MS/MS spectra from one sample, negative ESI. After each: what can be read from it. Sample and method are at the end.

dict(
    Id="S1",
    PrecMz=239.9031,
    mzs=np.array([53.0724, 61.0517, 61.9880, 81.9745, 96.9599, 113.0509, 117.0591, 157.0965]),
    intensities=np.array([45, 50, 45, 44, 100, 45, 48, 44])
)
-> Likely inorganic or metal-containing ion. A better scan would help confirm this. tR 12.4 min. Collision energy 35.

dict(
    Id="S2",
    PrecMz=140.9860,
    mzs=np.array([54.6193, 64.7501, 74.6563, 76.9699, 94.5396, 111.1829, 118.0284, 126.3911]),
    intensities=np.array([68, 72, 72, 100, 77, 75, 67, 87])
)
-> Likely inorganic or metal-containing ion. A better scan would help confirm this. tR 12.4 min. Collision energy 35.

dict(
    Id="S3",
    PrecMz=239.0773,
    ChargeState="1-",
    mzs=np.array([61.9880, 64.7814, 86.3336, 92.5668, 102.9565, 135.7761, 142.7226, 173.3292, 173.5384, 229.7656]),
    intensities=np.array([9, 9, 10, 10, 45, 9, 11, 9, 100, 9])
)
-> Composition C8H15O8-; not identified further. A better scan would help confirm this. Much of the strong signal is not assigned to this ion. tR 12.4 min. Collision energy 35.

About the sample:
Sample origin: Homo sapiens
Instrument: Thermo Fusion Tribrid Orbitrap
Clinical group: ulcerative colitis
Treatment: after FMT-AID
Material: colon biopsy
This injection: sample source: Biopsy; chromatography: Reversed phase; ACQUITY UPLC CSH C18 (100 x 1 mm, 1.7 um); factor: Post-FMT
Title: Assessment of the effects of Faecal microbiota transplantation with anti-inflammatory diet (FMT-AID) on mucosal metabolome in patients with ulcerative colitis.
